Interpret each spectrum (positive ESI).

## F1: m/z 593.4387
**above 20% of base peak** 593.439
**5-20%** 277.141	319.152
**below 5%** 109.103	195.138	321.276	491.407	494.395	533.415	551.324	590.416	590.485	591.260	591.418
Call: Unknown. Retention 9.8 min.

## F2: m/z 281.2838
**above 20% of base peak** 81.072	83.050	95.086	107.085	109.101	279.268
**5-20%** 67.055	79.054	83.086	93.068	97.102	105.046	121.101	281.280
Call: Ion formula C19H37O+; adduct and structure open. Retention 8.9 min.
Peaks:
67.055 C5H7+
79.054 C6H7+
83.050 C5H7O+
83.086 C6H11+
95.086 C7H11+
97.102 C7H13+
107.085 C8H11+
109.101 C8H13+

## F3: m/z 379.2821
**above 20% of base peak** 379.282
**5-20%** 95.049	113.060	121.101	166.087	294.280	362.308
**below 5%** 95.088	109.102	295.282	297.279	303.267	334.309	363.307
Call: By mass alone: 113.060 C6H9O2+, 95.049 C6H7O+. Retention 9.0 min.

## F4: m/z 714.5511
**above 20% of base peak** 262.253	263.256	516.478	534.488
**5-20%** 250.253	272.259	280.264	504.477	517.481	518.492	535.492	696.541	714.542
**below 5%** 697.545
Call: Tentatively the lipid HexCer 34:2;O3 (C40H75NO9, [M+H]+). Retention 9.9 min.
Peaks:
250.253 C17H32N+
262.253 C18H32N+
272.259 C16H34NO2+
280.264 C18H34NO+
504.477 C33H62NO2+
516.478 C34H62NO2+
518.492 C34H64NO2+
534.488 C34H64NO3+
696.541 C40H74NO8+ (loss of H2O)

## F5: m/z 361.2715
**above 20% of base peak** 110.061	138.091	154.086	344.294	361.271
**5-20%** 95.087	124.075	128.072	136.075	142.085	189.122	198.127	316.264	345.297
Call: Ion formula C21H38NaO3+; adduct and structure open. Another ion of the same compound would help confirm this. Some main peaks are unassigned, so the spectrum may be mixed. Retention 8.1 min.

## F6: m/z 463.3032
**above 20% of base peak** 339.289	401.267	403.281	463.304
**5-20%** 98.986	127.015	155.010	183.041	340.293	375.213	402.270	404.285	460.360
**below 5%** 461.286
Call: Likely formula C25H44O6 ([M+Na]+, ion C25H44NaO6+). Retention 8.1 min.
Peaks:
339.289 C21H39O3+
401.267 C23H38NaO4+ (loss of C2H6O2)
403.281 C23H40NaO4+ (loss of C2H4O2)
463.304 precursor

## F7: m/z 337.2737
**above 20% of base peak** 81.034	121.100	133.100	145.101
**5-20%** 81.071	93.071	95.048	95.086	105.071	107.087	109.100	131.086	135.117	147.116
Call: Tentatively the lipid MG O-18:4 (C21H36O3, [M+H]+). A better scan would help confirm this. Retention 7.3 min.
Peaks:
81.034 C5H5O+
81.071 C6H9+
93.071 C7H9+
95.086 C7H11+
107.087 C8H11+
131.086 C10H11+
145.101 C11H13+

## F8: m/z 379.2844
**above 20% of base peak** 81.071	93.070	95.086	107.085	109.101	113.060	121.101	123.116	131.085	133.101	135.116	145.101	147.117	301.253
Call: Likely formula C23H38O4 ([M+H]+, ion C23H39O4+). Retention 7.2 min.
Peaks:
81.071 C6H9+
93.070 C7H9+
95.086 C7H11+
107.085 C8H11+
109.101 C8H13+
113.060 C6H9O2+
123.116 C9H15+
131.085 C10H11+
133.101 C10H13+
145.101 C11H13+
147.117 C11H15+
301.253 C21H33O+ (loss of C2H6O3)
Possible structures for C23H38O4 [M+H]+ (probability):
18% Persenone A, CCCCCC=CCC=CCCCCCC=CC(=O)CC(O)COC(C)=O
82% not listed

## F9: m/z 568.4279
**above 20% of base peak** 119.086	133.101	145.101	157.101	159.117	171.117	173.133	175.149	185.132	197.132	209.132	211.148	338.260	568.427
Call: By mass alone: 173.133 C13H17+, 171.117 C13H15+, 159.117 C12H15+, 157.101 C12H13+, 145.101 C11H13+, 133.101 C10H13+, 119.086 C9H11+. Retention 9.6 min.

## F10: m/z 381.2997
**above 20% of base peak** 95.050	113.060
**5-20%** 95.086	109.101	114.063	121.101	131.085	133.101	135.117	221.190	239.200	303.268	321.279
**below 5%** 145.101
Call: Tentative composition C23H41O4+. Another ion of the same compound would help confirm this. Retention 8.9 min.
Peaks:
95.050 C6H7O+
95.086 C7H11+
109.101 C8H13+
113.060 C6H9O2+
131.085 C10H11+
133.101 C10H13+
145.101 C11H13+
221.190 C15H25O+
239.200 C15H27O2+
303.268 C21H35O+ (loss of C2H6O3)
321.279 C21H37O2+ (loss of C2H4O2)

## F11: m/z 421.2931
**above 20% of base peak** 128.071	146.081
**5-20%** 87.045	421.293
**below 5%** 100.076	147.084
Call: By mass alone: 146.081 C6H12NO3+, 128.071 C6H10NO2+, 87.045 C4H7O2+. Retention 7.0 min.

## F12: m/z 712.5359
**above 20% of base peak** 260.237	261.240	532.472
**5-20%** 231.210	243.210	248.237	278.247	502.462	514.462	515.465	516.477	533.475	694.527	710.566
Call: Tentatively the lipid HexCer 34:3;O3 (C40H73NO9, [M+H]+). Retention 9.6 min.
Peaks:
248.237 C17H30N+
260.237 C18H30N+
278.247 C18H32NO+
502.462 C33H60NO2+
514.462 C34H60NO2+
516.477 C34H62NO2+
532.472 C34H62NO3+
694.527 C40H72NO8+ (loss of H2O)

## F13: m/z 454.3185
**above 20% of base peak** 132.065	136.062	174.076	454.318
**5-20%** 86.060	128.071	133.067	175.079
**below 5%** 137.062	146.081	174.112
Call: By mass alone: 136.062 C5H6N5+, 132.065 C5H10NO3+, 128.071 C6H10NO2+, 86.060 C4H8NO+. Commonly read as 136.062 (protonated adenine), though other structures fit. Retention 7.3 min.

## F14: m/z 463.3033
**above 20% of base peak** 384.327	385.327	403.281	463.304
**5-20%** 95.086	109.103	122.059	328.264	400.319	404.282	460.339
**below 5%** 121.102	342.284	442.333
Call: Likely formula C25H44O6 ([M+Na]+, ion C25H44NaO6+). Retention 9.4 min.

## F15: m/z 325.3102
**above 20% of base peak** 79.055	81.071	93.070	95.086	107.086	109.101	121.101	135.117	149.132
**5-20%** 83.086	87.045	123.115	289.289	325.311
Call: Tentatively the lipid FA 21:1 (C21H40O2, [M+H]+). Retention 8.4 min.
Peaks:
79.055 C6H7+
81.071 C6H9+
83.086 C6H11+
87.045 C4H7O2+
93.070 C7H9+
95.086 C7H11+
107.086 C8H11+
109.101 C8H13+
289.289 C21H37+ (loss of 2 H2O)
325.311 precursor

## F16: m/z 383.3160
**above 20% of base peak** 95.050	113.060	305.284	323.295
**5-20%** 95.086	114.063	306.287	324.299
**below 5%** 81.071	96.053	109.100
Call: Likely formula C23H42O4 ([M+H]+, ion C23H43O4+). Retention 9.3 min.
Peaks:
95.050 C6H7O+
95.086 C7H11+
113.060 C6H9O2+
305.284 C21H37O+ (loss of C2H6O3)
323.295 C21H39O2+ (loss of C2H4O2)
Possible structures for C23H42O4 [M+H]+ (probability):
31% [(E)-2-hydroxy-4-oxohenicos-5-enyl] acetate, CCCCCCCCCCCCCCCC=CC(=O)CC(O)COC(C)=O
4% [(2R,3R,4R)-4-hexadecyl-2-methyl-5-oxooxolan-3-yl] acetate, CCCCCCCCCCCCCCCCC1C(=O)OC(C)C1OC(C)=O
4% Plakevulin A, CCCCCCCCCCCCCCCCC1(O)C=CC(O)C1C(=O)OC
61% not listed

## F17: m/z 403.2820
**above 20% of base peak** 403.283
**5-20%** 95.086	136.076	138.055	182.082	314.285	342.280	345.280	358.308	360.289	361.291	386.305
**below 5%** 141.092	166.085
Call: By mass alone: 136.076 C8H10NO+, 95.086 C7H11+. Commonly read as 136.076 (tyrosine immonium), though other structures fit. Retention 8.8 min.

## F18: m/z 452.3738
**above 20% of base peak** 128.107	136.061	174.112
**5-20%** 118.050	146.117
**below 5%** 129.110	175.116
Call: Tentative composition C27H50NO4+. Likely class: Fatty Acyls. A better scan would help confirm this. Retention 7.5 min.
Peaks:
118.050 C4H8NO3+
128.107 C7H14NO+
136.061 C4H10NO4+
146.117 C7H16NO2+
174.112 C8H16NO3+

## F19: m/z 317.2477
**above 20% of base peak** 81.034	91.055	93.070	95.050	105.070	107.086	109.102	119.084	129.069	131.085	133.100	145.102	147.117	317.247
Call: Ion formula C21H33O2+; adduct and structure open. A better scan would help confirm this. Retention 7.4 min.
Peaks:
81.034 C5H5O+
93.070 C7H9+
95.050 C6H7O+
105.070 C8H9+
107.086 C8H11+
109.102 C8H13+
131.085 C10H11+
133.100 C10H13+
145.102 C11H13+
147.117 C11H15+
317.247 precursor

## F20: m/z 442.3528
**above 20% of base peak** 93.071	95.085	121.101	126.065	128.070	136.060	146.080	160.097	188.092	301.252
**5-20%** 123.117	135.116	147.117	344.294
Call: Tentative formulas, best first: C25H48NO5+ (score 0.63, explains 55%). If C25H48NO5+: fragments: 188.092 C8H14NO4+, 160.097 C7H14NO3+, 147.117 C11H15+, 136.060 C4H10NO4+, 128.070 C6H10NO2+, 123.117 C9H15+, 95.085 C7H11+. Retention 7.2 min.

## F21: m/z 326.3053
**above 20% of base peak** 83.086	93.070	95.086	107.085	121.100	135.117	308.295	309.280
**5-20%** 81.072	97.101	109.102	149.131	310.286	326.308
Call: Tentatively the lipid NAE 18:1 (C20H39NO2, [M+H]+). Retention 8.2 min.
Peaks:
83.086 C6H11+
93.070 C7H9+
95.086 C7H11+
97.101 C7H13+
107.085 C8H11+
109.102 C8H13+
308.295 C20H38NO+ (loss of H2O)
309.280 C20H37O2+ (loss of NH3)
326.308 precursor

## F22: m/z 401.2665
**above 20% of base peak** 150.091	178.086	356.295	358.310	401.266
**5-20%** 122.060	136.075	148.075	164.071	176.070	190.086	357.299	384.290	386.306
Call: Tentative composition C23H38NaO4+. A better scan would help confirm this. Some main peaks are unassigned, so the spectrum may be mixed. Retention 8.4 min.

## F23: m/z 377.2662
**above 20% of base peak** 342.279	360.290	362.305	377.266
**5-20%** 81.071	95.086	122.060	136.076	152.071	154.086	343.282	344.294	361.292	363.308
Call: Ion formula C21H38NaO4+; adduct and structure open. Another ion of the same compound would help confirm this. Some main peaks are unassigned, so the spectrum may be mixed. Retention 8.0 min.

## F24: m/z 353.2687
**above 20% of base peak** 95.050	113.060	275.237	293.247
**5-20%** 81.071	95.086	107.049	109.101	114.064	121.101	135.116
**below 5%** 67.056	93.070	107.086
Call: [M+H]+ of C21H36O4; a weak lead is Persenone C, CCC=CCCCCCCCCCC=CC(=O)CC(O)COC(C)=O or something close to it. Retention 8.3 min.
Peaks:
81.071 C6H9+
93.070 C7H9+
95.050 C6H7O+
95.086 C7H11+
107.049 C7H7O+
107.086 C8H11+
109.101 C8H13+
113.060 C6H9O2+
275.237 C19H31O+ (loss of C2H6O3)
293.247 C19H33O2+ (loss of C2H4O2)
Possible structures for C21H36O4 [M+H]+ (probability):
57% Persenone C, CCC=CCCCCCCCCCC=CC(=O)CC(O)COC(C)=O
43% not listed

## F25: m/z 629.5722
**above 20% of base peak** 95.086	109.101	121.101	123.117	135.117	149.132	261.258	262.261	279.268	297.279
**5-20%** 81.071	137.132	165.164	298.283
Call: Tentative formulas, best first: C38H77O6+ (score 0.79, explains 85%). If right, neutral C38H76O6, [M+H]+. If C38H77O6+: assigned ions: 297.279 C19H37O2+, 279.268 C19H35O+, 261.258 C19H33+, 165.164 C12H21+, 149.132 C11H17+, 137.132 C10H17+, 123.117 C9H15+, 109.101 C8H13+, 95.086 C7H11+, 81.071 C6H9+. Retention 7.7 min.

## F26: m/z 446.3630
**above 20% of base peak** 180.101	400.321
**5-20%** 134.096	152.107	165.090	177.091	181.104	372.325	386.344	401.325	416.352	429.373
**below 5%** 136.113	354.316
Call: Likely formula C28H47NO3 ([M+H]+, ion C28H48NO3+). Retention 9.6 min.
Peaks:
134.096 C9H12N+
136.113 C9H14N+
152.107 C9H14NO+
165.090 C10H13O2+
177.091 C11H13O2+
180.101 C10H14NO2+
354.316 C25H40N+ (loss of C3H8O3)
372.325 C25H42NO+ (loss of C3H6O2)
400.321 C26H42NO2+ (loss of C2H6O)
416.352 C27H46NO2+ (loss of CH2O)

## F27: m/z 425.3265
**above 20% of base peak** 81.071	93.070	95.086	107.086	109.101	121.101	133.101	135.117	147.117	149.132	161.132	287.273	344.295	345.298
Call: Likely formula C25H44O5 ([M+H]+, ion C25H45O5+). Retention 9.1 min.
Peaks:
93.070 C7H9+
95.086 C7H11+
107.086 C8H11+
109.101 C8H13+
133.101 C10H13+
147.117 C11H15+
149.132 C11H17+
161.132 C12H17+
287.273 C21H35+

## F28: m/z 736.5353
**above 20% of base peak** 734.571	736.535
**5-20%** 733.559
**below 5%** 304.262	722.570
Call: Tentative composition C40H75NNaO9+. Another ion of the same compound would help confirm this. Retention 10.0 min.

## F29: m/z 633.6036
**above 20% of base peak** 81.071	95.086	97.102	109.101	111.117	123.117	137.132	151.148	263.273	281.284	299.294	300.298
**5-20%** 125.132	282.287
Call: By mass alone: 151.148 C11H19+, 137.132 C10H17+, 125.132 C9H17+, 123.117 C9H15+, 111.117 C8H15+, 109.101 C8H13+, 97.102 C7H13+, 95.086 C7H11+. Tentative formulas, best first: C39H77N4O2+ (score 0.14, explains 81%). Retention 8.2 min.

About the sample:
Source given for the study: food metagenome
Acquired on: maXis
Material: avocado
Method: dilution 1x
Dataset: GFOP - subsets - Qemistree
Keywords: food, global foodomics
MassIVE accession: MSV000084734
